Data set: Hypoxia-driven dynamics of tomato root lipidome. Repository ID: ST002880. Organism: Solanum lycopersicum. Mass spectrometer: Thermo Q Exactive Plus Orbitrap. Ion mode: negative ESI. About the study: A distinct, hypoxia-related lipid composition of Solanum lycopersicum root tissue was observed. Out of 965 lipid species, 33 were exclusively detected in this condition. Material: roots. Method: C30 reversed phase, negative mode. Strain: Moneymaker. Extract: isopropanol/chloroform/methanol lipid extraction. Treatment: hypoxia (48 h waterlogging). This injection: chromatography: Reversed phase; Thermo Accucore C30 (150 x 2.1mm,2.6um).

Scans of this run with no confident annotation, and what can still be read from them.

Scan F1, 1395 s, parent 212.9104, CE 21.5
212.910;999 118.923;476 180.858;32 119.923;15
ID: Reads as inorganic or metal-containing ion. Estimated probability 0.80.

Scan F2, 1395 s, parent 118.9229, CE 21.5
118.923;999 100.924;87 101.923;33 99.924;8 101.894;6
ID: Reads as inorganic or metal-containing ion. Estimated probability 0.80.

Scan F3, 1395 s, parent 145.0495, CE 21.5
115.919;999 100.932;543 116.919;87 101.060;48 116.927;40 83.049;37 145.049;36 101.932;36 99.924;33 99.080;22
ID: Reads as inorganic or metal-containing ion. Estimated probability 0.80. The spectrum may be mixed.

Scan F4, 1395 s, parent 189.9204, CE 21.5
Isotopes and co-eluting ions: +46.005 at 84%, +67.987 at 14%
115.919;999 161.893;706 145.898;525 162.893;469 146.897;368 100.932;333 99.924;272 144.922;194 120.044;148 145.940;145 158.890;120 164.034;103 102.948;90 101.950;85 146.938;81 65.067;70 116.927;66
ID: Reads as inorganic or metal-containing ion. Estimated probability 0.80.

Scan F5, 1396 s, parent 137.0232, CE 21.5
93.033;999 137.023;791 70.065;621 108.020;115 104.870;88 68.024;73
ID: Losses from the precursor: CO2 to 93.033. Formula: undetermined. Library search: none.

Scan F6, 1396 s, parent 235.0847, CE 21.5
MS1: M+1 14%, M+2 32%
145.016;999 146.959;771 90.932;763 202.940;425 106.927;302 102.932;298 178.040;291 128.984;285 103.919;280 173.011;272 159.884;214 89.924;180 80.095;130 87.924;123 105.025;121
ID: Reads as inorganic or metal-containing ion. A better scan would help confirm this. Estimated probability 0.78.

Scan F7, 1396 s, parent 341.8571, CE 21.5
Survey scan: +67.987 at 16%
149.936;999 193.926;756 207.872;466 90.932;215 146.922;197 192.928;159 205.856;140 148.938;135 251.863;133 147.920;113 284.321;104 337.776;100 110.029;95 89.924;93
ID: Reads as inorganic or metal-containing ion. Estimated probability 0.80.

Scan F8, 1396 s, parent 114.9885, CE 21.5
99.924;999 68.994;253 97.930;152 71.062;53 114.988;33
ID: Reads as inorganic or metal-containing ion. A better scan would help confirm this. Estimated probability 0.78. The spectrum may be mixed.

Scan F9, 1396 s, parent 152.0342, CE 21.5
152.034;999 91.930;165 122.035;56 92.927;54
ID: Reads as inorganic or metal-containing ion. A better scan would help confirm this. Estimated probability 0.78.

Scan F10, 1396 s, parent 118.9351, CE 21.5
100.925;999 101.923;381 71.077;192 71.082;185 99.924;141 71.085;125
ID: Reads as inorganic or metal-containing ion. A better scan would help confirm this. Estimated probability 0.78. The spectrum may be mixed.

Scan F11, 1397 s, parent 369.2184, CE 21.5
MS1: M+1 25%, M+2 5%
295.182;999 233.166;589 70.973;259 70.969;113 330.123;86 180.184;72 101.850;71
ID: Best ion formula, uncertain: C22H29N2O3-. A better scan would help confirm this. Estimated probability 0.89.
Assigned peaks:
  233.166 = C14H21N2O-
  295.182 = C19H23N2O- (C3H6O2 lost)

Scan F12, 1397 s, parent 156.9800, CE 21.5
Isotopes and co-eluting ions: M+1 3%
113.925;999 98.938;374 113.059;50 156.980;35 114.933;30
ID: Reads as inorganic or metal-containing ion. Estimated probability 0.80.

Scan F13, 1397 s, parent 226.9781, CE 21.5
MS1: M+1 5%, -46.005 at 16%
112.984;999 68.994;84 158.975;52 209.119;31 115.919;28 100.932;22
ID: Reads as inorganic or metal-containing ion. A better scan would help confirm this. Estimated probability 0.78.

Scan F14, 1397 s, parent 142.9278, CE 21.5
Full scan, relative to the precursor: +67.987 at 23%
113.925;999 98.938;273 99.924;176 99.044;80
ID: Reads as inorganic or metal-containing ion. Estimated probability 0.80.

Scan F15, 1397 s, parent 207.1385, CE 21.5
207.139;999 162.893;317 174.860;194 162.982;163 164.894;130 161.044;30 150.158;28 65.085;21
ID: Reads as inorganic or metal-containing ion. Estimated probability 0.80. The spectrum may be mixed.

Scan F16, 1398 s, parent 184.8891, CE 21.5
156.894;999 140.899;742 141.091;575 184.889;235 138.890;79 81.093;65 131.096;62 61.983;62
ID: Losses from the precursor: CO to 156.894, CO2 to 140.899. Formula: undetermined. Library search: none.
